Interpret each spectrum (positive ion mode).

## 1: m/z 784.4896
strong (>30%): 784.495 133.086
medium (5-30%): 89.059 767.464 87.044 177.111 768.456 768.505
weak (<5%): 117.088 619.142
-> Mass differences fit NH3 to 767.464. Best ion formula, uncertain: C34H74NO18+. Class: Organooxygen compounds. Retention time: 193 s.

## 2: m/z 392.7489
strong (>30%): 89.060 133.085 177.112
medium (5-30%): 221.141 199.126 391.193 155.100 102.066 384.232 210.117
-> Small ions: 89.060 C4H9O2+. Retention time: 193 s.

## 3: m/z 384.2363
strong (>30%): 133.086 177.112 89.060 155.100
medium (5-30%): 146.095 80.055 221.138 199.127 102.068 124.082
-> Best ion formula, uncertain: C20H34NO6+. This scan alone may not settle the call. Retention time: 194 s.

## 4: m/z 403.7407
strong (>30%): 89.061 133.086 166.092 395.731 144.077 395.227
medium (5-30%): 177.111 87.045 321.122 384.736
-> Small ions: 133.086 C6H13O3+, 89.061 C4H9O2+, 87.045 C4H7O2+. Retention time: 194 s.

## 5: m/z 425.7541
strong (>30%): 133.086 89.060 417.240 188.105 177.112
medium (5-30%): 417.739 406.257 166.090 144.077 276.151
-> Small ions: 89.060 C4H9O2+. Retention time: 197 s.

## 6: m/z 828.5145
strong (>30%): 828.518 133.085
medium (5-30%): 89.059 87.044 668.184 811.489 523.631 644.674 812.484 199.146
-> Mass differences fit NH3 to 811.489. Main product ions: 133.085 C6H13O3+, 89.059 C4H9O2+, 87.044 C4H7O2+. Best ion formula, uncertain: C36H78NO19+. Retention time: 198 s.

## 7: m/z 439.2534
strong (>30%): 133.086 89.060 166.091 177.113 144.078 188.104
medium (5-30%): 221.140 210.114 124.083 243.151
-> Small ions: 133.086 C6H13O3+, 89.060 C4H9O2+. Retention time: 199 s.

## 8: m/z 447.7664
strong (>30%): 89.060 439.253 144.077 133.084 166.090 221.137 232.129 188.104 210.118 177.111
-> Small ions: 89.060 C4H9O2+. Retention time: 200 s.

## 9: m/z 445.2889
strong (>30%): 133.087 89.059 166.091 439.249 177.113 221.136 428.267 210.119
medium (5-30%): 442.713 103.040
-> Small ions: 133.087 C6H13O3+, 103.040 C4H7O3+. Retention time: 200 s.

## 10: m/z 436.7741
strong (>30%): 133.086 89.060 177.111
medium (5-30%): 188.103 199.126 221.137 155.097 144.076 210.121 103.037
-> Small ions: 144.076 C5H10N3O2+, 89.060 C4H9O2+. Retention time: 201 s.

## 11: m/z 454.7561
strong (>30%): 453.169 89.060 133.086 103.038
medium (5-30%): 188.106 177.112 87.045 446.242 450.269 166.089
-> Small ions: 103.038 C4H7O3+, 89.060 C4H9O2+, 87.045 C4H7O2+. Retention time: 202 s.

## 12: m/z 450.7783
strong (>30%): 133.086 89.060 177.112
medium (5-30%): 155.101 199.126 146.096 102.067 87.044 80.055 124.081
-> Small ions: 146.096 C10H12N+, 89.060 C4H9O2+, 87.044 C4H7O2+. Retention time: 203 s.

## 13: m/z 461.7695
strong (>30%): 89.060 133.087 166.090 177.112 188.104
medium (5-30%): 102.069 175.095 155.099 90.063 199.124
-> Small ions: 133.087 C6H13O3+, 89.060 C4H9O2+. Retention time: 203 s.

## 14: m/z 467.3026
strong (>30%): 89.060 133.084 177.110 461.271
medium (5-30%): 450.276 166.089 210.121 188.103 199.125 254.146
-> Best ion formula, uncertain: C26H43O7+. This scan alone may not settle the call. Retention time: 203 s.

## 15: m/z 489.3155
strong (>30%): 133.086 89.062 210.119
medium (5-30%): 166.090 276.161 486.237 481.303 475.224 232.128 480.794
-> Small ions: 133.086 C6H13O3+. Retention time: 206 s.

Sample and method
Sample origin: Homo sapiens
MS platform: maXis
Preparation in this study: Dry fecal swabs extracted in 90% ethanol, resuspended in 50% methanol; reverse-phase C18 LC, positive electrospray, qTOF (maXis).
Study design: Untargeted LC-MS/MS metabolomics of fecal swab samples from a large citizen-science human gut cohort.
Clinical group: healthy
Extract: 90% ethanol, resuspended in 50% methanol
Material: feces
Data set: AmericanGut3K dataset
Keywords: Fecal
